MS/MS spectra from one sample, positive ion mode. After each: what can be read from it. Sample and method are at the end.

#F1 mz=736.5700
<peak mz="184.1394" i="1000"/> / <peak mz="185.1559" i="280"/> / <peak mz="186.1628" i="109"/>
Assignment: Best ion formula, uncertain: C43H78NO8+. A better scan would help confirm this. Much of the strong signal is not assigned to this ion. Retention time: 56.0 min.

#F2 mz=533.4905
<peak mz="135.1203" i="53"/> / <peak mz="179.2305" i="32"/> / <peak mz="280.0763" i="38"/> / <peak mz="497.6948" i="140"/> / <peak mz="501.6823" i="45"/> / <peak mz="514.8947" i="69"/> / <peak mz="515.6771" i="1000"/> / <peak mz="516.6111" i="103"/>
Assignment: The ion is C35H65O3+. A better scan would help confirm this. Much of the strong signal is not assigned to this ion. Retention time: 55.8 min.

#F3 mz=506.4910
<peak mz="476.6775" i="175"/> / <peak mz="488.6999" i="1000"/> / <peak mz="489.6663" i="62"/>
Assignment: The ion is C33H64NO2+. A better scan would help confirm this. Much of the strong signal is not assigned to this ion. Retention time: 55.2 min.

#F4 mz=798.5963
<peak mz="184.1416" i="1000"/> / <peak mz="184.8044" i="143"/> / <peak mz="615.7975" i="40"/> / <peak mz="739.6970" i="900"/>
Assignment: Best ion formula, uncertain: C45H85NO8P+. Much of the strong signal is not assigned to this ion. Retention time: 55.9 min.

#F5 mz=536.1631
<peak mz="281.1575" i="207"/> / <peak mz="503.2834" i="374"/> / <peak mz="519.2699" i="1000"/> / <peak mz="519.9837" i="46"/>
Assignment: Reads as siloxane background ion. A better scan would help confirm this. Retention time: 56.1 min.

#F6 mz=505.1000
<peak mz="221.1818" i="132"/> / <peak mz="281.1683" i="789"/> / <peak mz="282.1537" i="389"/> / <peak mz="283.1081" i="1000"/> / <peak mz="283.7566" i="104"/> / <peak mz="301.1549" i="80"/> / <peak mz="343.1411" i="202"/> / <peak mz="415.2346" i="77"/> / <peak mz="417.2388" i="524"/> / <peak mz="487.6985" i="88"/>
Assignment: Reads as siloxane background ion. A better scan would help confirm this. Retention time: 56.2 min.

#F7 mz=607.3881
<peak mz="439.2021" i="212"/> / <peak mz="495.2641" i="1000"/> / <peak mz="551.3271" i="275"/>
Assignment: C38H56O4P+; most likely C38H55O4P as [M+H]+. No structure assigned. Likely class: Organic phosphoric acids and derivatives. Retention time: 56.0 min.
Candidates for C38H55O4P [M+H]+, with the chance of each: CC(C)(C)c1ccc(OP(=O)(Oc2ccc(C(C)(C)C)cc2C(C)(C)C)Oc2ccc(C(C)(C)C)cc2C(C)(C)C)cc1 (in silico) (16%); (2-tert-butylphenyl) bis(2,4-ditert-butylphenyl) phosphate, CC(C)(C)c1ccc(OP(=O)(Oc2ccccc2C(C)(C)C)Oc2ccc(C(C)(C)C)cc2C(C)(C)C)c(C(C)(C)C)c1 (4%); other (80%)
Peak assignments: 551.3271 C34H48O4P+ loss of C4H8; 495.2641 C30H40O4P+ loss of C8H16; 439.2021 C26H32O4P+ loss of C12H24

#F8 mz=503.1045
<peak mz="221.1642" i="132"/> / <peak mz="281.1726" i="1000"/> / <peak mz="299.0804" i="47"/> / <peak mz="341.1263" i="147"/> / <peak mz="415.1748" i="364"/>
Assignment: Reads as siloxane background ion. A better scan would help confirm this. Retention time: 56.1 min.

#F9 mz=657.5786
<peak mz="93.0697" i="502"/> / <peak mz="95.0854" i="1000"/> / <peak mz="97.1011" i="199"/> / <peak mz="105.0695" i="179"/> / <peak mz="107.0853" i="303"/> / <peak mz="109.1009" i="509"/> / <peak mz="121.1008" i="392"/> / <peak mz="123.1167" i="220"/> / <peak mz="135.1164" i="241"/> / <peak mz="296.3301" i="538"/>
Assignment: Best ion formula, uncertain: C43H77O4+. Retention time: 55.3 min.
Peak assignments: 135.1164 C10H15+; 123.1167 C9H15+; 121.1008 C9H13+; 109.1009 C8H13+; 107.0853 C8H11+; 105.0695 C8H9+; 97.1011 C7H13+; 95.0854 C7H11+; 93.0697 C7H9+

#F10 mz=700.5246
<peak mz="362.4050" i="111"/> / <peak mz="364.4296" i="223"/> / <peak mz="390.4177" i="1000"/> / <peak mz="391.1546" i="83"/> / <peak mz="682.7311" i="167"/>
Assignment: Best ion formula, uncertain: C39H75NO7P+. A better scan would help confirm this. Retention time: 56.4 min.

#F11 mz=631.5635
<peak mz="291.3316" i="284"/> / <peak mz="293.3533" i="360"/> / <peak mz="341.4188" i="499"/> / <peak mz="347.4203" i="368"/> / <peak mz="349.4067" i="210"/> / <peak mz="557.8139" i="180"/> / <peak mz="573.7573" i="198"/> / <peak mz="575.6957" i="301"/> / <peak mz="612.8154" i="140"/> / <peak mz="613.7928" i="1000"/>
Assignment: Best ion formula, uncertain: C41H75O4+. A better scan would help confirm this. Retention time: 55.4 min.

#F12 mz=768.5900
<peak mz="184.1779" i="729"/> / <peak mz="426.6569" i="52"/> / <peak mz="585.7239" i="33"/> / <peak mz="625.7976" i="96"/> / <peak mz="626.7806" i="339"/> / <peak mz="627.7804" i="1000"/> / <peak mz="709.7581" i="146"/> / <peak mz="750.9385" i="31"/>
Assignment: Best ion formula, uncertain: C44H83NO7P+. A better scan would help confirm this. Much of the strong signal is not assigned to this ion. Retention time: 55.4 min.

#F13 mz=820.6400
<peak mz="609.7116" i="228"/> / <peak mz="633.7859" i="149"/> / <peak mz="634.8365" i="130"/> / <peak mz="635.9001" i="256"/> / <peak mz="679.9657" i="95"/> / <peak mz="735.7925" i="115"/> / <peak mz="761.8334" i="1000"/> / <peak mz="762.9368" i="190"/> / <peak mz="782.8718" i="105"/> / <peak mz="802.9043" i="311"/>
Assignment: Best ion formula, uncertain: C45H91NO9P+. A better scan would help confirm this. Much of the strong signal is not assigned to this ion. Retention time: 55.9 min.

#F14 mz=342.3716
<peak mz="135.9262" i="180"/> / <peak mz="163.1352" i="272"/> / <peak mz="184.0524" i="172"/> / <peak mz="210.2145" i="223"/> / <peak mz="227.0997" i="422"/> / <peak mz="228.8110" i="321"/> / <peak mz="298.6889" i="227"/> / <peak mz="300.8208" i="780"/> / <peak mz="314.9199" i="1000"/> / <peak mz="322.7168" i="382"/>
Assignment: Best ion formula, uncertain: C22H48NO+. A better scan would help confirm this. Much of the strong signal is not assigned to this ion. Retention time: 55.4 min.

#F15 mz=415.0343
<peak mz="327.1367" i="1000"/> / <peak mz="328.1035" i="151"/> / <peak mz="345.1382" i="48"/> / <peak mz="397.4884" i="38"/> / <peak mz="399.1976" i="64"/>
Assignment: Reads as inorganic or metal-containing ion. A better scan would help confirm this. Retention time: 56.1 min.

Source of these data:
Species: Homo sapiens
Instrument: LTQ Orbitrap Velos
Time: 24 h
Material: primary human airway epithelial cells
Treatment: icMERS-CoV infection
Method: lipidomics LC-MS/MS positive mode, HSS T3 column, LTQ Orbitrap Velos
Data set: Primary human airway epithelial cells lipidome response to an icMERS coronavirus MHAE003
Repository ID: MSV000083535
